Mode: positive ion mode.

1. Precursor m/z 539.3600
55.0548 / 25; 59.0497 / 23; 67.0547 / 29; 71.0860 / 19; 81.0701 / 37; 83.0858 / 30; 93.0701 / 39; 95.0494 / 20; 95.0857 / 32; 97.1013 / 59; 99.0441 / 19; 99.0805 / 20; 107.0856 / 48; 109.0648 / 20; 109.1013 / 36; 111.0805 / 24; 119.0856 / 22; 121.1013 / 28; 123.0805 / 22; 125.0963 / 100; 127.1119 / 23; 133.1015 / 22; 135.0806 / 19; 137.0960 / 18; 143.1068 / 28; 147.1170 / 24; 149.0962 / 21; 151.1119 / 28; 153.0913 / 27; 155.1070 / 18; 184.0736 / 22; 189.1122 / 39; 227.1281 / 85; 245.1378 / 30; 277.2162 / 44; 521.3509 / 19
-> Main product ions: 277.2162 C18H29O2+, 227.1281 C12H19O4+, 189.1122 C9H17O4+, 107.0856 C8H11+, 97.1013 C7H13+, 93.0701 C7H9+. Best ion formula, uncertain: C30H51O8+. Estimated probability 0.88. Retention time: 4.5 min.

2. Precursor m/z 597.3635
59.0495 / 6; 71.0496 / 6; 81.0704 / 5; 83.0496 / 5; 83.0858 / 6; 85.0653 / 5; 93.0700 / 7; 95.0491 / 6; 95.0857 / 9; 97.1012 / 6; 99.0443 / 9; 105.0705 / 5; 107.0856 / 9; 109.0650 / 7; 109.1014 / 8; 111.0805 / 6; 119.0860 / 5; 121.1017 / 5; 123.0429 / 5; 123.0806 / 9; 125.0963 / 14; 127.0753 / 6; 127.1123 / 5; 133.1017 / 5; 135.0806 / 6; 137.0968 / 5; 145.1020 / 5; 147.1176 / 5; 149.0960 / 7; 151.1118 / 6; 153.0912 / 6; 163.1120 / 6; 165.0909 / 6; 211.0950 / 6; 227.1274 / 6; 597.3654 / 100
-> [M+H]+ of C33H48N4O6; best candidate, uncertain: Stercobilinogen, CCC1C(=O)NC(Cc2[nH]c(Cc3[nH]c(CC4NC(=O)C(C)C4CC)c(C)c3CCC(=O)O)c(CCC(=O)O)c2C)C1C. This scan alone may not settle the call. Estimated probability 0.66. Retention time: 4.5 min.
Structure candidates for C33H48N4O6 [M+H]+, most likely first: Stercobilinogen, CCC1C(=O)NC(Cc2[nH]c(Cc3[nH]c(CC4NC(=O)C(C)C4CC)c(C)c3CCC(=O)O)c(CCC(=O)O)c2C)C1C (0.66) | other (0.34)

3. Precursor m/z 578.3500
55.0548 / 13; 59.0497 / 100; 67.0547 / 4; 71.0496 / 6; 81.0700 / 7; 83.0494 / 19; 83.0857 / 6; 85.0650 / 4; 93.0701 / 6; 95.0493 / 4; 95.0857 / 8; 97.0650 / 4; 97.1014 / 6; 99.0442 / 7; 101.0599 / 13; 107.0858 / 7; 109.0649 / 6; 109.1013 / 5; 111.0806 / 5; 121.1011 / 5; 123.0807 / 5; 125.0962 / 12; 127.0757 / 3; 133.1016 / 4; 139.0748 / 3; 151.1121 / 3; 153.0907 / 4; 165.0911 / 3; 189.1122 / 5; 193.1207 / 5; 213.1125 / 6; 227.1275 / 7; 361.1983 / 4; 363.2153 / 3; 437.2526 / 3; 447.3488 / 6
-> Best ion formula, uncertain: C28H52NO11+. Estimated probability 0.51. Retention time: 4.5 min.

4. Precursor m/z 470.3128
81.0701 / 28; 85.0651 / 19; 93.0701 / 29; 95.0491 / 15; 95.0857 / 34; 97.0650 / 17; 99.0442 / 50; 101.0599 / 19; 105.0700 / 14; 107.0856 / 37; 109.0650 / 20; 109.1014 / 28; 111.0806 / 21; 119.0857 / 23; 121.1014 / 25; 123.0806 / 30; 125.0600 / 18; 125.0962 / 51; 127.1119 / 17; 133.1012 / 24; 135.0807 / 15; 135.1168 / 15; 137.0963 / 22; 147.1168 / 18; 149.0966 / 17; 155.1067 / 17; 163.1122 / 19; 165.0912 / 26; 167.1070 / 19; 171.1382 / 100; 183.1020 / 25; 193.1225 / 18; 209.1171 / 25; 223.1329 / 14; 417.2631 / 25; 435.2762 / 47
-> Likely formula C25H40O7 ([M+NH4]+, ion C25H44NO7+). This scan alone may not settle the call. Estimated probability 0.78. Retention time: 4.5 min.

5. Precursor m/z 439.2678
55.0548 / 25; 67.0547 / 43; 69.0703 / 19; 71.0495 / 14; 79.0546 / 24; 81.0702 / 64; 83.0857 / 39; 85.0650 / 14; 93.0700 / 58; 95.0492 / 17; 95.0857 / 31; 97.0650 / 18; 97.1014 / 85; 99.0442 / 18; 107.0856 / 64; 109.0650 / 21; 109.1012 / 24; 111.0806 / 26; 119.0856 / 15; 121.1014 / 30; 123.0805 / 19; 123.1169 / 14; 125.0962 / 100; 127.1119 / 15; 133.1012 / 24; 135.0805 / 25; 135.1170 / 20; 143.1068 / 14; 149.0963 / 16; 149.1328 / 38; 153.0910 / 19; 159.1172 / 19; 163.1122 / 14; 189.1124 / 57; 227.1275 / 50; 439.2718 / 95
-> Best ion formula, uncertain: C24H39O7+. Estimated probability 0.74. Retention time: 4.5 min.

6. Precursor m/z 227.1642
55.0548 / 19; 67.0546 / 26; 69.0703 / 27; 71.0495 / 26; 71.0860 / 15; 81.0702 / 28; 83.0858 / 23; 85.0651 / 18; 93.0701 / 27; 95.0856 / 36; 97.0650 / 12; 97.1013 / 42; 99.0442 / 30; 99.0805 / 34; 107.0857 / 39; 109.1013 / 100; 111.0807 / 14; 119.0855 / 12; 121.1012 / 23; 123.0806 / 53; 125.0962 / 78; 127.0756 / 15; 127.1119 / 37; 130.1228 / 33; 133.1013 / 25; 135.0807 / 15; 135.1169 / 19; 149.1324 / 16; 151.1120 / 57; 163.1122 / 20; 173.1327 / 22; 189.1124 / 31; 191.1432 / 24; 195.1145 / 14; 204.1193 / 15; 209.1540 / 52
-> Fragments: 209.1540 C13H21O2+, 151.1120 C10H15O+, 109.1013 C8H13+, 97.1013 C7H13+. Likely formula C13H22O3 ([M+H]+, ion C13H23O3+). Estimated probability 0.82. Retention time: 4.5 min.

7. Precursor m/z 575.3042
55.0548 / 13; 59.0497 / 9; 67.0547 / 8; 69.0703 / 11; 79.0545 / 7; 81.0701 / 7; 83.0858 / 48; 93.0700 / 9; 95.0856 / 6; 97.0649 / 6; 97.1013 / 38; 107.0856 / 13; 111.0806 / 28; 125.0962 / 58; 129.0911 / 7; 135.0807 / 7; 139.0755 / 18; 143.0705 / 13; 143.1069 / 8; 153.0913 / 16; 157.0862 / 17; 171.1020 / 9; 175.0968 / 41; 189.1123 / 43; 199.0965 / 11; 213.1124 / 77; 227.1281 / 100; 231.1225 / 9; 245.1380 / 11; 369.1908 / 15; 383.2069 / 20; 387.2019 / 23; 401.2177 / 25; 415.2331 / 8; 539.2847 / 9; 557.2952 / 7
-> Peaks explained: 227.1281 C12H19O4+, 213.1124 C11H17O4+, 83.0858 C6H11+. Best ion formula, uncertain: C28H47O12+. Retention time: 4.5 min.

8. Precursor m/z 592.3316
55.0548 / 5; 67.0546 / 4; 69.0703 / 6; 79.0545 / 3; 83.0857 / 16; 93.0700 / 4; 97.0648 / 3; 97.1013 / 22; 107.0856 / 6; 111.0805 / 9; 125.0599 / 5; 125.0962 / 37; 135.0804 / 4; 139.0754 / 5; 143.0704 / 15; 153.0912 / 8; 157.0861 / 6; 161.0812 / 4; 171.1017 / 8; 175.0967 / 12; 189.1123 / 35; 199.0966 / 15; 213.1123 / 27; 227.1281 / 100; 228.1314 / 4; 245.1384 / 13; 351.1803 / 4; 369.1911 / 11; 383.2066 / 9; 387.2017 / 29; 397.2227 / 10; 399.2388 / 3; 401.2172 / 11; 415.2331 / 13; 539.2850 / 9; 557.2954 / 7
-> Fragment formulas: 227.1281 C12H19O4+, 189.1123 C9H17O4+. Best ion formula, uncertain: C28H50NO12+. Retention time: 4.6 min.

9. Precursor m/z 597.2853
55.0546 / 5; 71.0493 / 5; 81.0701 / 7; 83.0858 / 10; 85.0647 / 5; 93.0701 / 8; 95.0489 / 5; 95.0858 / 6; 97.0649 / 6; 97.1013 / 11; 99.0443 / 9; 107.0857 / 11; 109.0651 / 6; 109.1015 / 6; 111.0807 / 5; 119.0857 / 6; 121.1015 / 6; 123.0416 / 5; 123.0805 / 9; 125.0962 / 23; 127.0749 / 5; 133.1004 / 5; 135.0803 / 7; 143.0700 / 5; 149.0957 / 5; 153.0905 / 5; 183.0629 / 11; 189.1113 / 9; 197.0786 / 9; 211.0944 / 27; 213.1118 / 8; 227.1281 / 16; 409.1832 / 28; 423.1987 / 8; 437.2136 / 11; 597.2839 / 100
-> Ranked ion formulas (unconfirmed): C28H46NaO12+ (score 0.10, explains 100%). By mass alone: 107.0857 C8H11+, 97.1013 C7H13+, 83.0858 C6H11+. Retention time: 4.6 min.

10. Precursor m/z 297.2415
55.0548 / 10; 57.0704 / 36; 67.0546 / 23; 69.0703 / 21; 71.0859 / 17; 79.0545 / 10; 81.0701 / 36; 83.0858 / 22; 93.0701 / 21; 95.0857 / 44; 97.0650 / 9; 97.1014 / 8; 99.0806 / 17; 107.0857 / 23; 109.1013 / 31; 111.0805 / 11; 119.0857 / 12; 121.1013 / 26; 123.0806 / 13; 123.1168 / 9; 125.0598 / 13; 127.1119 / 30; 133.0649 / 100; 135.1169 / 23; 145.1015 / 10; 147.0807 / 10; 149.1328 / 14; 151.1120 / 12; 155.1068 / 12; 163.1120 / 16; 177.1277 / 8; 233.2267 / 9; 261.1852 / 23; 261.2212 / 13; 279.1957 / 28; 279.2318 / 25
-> Ion formula C18H33O3+; adduct and structure open. This scan alone may not settle the call. Estimated probability 0.92. Retention time: 4.6 min.

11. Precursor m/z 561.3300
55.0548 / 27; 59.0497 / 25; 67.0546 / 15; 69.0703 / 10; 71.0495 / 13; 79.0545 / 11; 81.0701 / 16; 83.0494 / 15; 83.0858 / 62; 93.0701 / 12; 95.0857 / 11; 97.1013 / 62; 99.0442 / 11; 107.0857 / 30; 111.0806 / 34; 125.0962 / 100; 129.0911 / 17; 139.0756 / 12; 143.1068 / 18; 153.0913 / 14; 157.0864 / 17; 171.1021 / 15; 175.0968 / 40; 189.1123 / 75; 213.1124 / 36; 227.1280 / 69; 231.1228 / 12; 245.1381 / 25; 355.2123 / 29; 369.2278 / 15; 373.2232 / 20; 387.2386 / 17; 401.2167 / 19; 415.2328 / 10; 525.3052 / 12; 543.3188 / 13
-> Fragments: 227.1280 C12H19O4+, 189.1123 C9H17O4+. Best ion formula, uncertain: C28H49O11+. Retention time: 4.6 min.

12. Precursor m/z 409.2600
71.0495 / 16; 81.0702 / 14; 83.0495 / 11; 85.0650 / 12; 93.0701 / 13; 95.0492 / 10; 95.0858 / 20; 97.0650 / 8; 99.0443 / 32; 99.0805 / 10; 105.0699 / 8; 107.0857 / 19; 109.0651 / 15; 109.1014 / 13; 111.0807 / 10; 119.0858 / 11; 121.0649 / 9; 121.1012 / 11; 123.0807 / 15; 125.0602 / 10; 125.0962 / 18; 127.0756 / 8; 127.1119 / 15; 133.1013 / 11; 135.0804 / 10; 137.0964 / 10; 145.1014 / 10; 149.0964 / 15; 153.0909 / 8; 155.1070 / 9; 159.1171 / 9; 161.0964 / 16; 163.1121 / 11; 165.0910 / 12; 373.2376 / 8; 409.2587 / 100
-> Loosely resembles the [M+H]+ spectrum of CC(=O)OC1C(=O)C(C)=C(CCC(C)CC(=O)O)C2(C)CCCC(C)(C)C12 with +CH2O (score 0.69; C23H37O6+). Ranked ion formulas (unconfirmed): C23H37O6+ (score 0.56, explains 100%); C24H33N4O2+ (score 0.13, explains 100%). The first would be C23H36O6 as [M+H]+. Losses from the precursor: 2 H2O to 373.2376. By mass alone: 107.0857 C8H11+, 95.0858 C7H11+, 71.0495 C4H7O+. Retention time: 4.6 min.

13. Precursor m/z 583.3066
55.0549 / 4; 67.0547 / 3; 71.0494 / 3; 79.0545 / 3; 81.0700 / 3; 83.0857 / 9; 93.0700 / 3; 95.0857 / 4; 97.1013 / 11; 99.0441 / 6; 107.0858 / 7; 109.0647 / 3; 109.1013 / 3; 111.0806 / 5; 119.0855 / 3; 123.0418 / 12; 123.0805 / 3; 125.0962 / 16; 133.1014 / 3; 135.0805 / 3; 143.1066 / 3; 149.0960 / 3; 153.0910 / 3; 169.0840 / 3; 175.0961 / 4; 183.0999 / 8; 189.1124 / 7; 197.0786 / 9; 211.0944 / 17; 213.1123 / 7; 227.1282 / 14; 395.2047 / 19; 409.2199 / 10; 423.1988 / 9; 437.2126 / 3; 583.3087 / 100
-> Fragment formulas: 227.1282 C12H19O4+, 211.0944 C9H16NaO4+. Best ion formula, uncertain: C28H48NaO11+. Estimated probability 0.57. Retention time: 4.6 min.

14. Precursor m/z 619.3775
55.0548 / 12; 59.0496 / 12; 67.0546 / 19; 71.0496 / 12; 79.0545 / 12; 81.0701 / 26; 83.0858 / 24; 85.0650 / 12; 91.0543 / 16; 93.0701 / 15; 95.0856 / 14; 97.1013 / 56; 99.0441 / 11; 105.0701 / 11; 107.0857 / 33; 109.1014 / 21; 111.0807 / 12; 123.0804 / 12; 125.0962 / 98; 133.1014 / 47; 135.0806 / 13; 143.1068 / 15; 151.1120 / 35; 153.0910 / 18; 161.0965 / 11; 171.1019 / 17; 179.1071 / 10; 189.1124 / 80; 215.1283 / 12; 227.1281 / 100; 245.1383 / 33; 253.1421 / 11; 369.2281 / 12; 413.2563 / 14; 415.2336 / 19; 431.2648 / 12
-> By mass alone: 107.0857 C8H11+, 97.1013 C7H13+, 81.0701 C6H9+. Retention time: 4.6 min.

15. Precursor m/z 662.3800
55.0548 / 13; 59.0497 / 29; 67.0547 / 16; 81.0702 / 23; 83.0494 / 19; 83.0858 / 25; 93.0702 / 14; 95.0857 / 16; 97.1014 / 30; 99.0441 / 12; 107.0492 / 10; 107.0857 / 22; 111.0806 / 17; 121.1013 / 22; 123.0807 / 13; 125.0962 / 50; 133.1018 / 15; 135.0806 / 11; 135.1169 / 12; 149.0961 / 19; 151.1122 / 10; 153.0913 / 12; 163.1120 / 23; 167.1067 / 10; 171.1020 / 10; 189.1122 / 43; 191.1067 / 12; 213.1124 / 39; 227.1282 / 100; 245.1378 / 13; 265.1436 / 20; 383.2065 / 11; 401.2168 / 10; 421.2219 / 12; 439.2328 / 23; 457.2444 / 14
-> Ranked ion formulas (unconfirmed): C36H57NO8P+ (score 0.13, explains 100%). By mass alone: 97.1014 C7H13+, 83.0858 C6H11+, 59.0497 C3H7O+. Retention time: 4.6 min.

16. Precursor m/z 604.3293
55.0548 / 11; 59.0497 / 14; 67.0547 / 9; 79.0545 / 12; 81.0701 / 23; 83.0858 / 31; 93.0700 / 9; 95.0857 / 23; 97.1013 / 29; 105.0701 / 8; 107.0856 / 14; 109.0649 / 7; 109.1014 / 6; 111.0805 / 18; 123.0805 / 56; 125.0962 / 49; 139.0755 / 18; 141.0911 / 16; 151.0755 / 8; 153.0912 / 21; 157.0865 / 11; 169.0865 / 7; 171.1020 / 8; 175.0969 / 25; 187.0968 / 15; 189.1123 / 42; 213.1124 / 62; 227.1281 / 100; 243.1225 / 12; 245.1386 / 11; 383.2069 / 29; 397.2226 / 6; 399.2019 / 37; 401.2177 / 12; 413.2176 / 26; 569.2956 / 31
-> Ranked ion formulas (unconfirmed): C29H50NO12+ (score 0.13, explains 100%). By mass alone: 97.1013 C7H13+, 83.0858 C6H11+, 81.0701 C6H9+. Retention time: 4.6 min.

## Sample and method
Sample origin: Homo sapiens
Mass spectrometer: Q Exactive
This injection: method: C18 positive ESI, Q Exactive; material: arm skin; clinical group: healthy; extract: ethanol-water (9:1)
Project: Amerindians UrbanizationGradient
